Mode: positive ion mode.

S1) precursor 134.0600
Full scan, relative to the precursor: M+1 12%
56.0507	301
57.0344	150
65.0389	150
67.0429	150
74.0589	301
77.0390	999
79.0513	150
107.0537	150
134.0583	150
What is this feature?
The ion is C8H8NO+. This scan alone may not settle the call. tR 1.7 min.

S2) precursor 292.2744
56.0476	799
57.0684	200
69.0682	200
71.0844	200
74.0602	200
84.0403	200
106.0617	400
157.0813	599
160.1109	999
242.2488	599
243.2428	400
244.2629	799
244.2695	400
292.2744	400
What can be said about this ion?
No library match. No formula scored well. By mass alone: 74.0602 C3H8NO+, 71.0844 C5H11+, 57.0684 C4H9+. tR 1.6 min.

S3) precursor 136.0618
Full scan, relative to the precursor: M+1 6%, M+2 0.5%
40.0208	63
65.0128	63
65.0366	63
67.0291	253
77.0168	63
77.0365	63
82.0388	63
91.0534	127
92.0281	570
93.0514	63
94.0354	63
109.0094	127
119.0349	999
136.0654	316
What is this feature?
The ion is C5H6N5+. Class: Imidazopyrimidines. This scan alone may not settle the call. tR 1.6 min.

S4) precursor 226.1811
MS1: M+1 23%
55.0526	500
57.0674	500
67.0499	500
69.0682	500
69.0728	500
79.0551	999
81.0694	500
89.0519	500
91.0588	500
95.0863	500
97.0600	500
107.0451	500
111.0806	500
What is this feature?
Tentative composition C13H24NO2+. This scan alone may not settle the call. Much of the strong signal is not assigned to this ion. tR 1.6 min.

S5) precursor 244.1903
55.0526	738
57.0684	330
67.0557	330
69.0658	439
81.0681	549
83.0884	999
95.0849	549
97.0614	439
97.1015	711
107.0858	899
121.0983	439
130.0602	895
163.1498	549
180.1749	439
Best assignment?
The ion is C13H26NO3+. Much of the strong signal is not assigned to this ion. The spectrum may be mixed. tR 1.6 min.

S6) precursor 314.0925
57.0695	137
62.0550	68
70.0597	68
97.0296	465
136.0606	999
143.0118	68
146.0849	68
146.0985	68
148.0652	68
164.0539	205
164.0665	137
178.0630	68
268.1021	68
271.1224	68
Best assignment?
Main product ions: 97.0296 C5H5O2+, 57.0695 C4H9+. Tentatively 5'-Deoxy-5'-(methylsulfinyl)adenosine, C[S+]([O-])CC1OC(n2cnc3c(N)ncnc32)C(O)C1O (C11H15N5O4S, [M+H]+). Class: 5'-deoxyribonucleosides. The spectrum may be mixed. tR 1.6 min.
Possible structures for C11H15N5O4S [M+H]+ (probability): 5'-Deoxy-5'-(methylsulfinyl)adenosine, C[S+]([O-])CC1OC(n2cnc3c(N)ncnc32)C(O)C1O: 68% | not listed: 32%

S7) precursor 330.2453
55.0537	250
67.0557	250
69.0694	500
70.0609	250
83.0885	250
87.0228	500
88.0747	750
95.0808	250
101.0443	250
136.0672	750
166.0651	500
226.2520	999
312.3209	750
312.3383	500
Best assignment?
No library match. No formula scored well. By mass alone: 88.0747 C4H10NO+, 69.0694 C5H9+, 55.0537 C4H7+. tR 1.7 min.

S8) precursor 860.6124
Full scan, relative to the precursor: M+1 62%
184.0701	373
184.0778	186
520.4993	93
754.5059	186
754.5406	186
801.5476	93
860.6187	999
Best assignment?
Assigned ions: 801.5476 C47H78O8P+, 754.5406 C42H77NO8P+. Tentative composition C50H87NO8P+. tR 1.7 min.

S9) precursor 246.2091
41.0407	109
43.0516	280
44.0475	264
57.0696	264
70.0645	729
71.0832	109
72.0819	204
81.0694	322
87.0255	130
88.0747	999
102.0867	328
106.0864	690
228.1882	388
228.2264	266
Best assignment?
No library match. No formula scored well. By mass alone: 72.0819 C4H10N+. tR 1.7 min.

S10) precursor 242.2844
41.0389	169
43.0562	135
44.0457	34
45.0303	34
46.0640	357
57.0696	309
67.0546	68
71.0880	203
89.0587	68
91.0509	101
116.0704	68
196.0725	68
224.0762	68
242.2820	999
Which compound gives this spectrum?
Fragments: 57.0696 C4H9+, 46.0640 C2H8N+. Tentative composition C16H36N+. tR 1.7 min.
Possible structures for C16H35N [M+H]+ (probability): N,N-Dimethyltetradecylamine, CCCCCCCCCCCCCCN(C)C: 21% | Hexadecylamine, CCCCCCCCCCCCCCCCN: 4% | not listed: 75%

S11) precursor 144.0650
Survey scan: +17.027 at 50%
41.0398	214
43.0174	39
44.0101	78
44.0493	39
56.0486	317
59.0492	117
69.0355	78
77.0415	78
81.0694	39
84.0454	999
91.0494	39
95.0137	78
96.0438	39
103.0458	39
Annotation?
C6H10NO3+; most likely C6H9NO3 as [M+H]+. No structure assigned. This scan alone may not settle the call. tR 1.6 min.
Possible structures for C6H9NO3 [M+H]+ (probability): Methyl L-pyroglutamate, COC(=O)C1CCC(O)=N1: 31% | not listed: 69%

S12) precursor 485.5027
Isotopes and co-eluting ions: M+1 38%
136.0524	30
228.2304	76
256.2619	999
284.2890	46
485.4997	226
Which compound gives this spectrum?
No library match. Ranked ion formulas (unconfirmed): C30H65N2O2+, score 0.72. Top candidate: [M+H]+ of C30H64N2O2. If C30H65N2O2+: assigned ions: 256.2619 C16H34NO+, 228.2304 C14H30NO+. tR 1.6 min.

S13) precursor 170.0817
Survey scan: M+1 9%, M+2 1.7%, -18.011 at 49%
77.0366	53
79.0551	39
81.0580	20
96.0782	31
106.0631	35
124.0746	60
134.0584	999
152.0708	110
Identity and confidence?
The ion is C8H12NO3+. Another ion of the same compound would help confirm this. tR 1.6 min.

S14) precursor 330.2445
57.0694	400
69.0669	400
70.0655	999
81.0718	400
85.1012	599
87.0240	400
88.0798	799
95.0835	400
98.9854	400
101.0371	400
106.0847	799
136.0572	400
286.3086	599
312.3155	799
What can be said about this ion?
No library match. No formula scored well. By mass alone: 106.0847 C4H12NO2+, 85.1012 C6H13+, 70.0655 C4H8N+. Commonly read as 70.0655 (proline immonium), though other structures fit. tR 1.7 min.

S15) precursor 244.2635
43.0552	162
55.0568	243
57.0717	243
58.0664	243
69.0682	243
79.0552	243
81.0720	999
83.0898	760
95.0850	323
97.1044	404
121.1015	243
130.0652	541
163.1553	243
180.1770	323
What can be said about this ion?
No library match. No formula scored well. By mass alone: 58.0664 C3H8N+, 43.0552 C3H7+. tR 1.8 min.

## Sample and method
Organism: Homo sapiens
MS platform: ABI Sciex 6600 TripleTOF
Study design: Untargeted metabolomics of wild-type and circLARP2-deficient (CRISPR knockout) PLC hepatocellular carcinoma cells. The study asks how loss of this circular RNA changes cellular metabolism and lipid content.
Sample: strain: PLC/PRF/5 (PLC) hepatocellular carcinoma cell line; material: Cultured cells; genotype: wild type; chromatography: HILIC; ACQUITY UPLC BEH Amide (100 x 2.1mm,1.7um)
Study: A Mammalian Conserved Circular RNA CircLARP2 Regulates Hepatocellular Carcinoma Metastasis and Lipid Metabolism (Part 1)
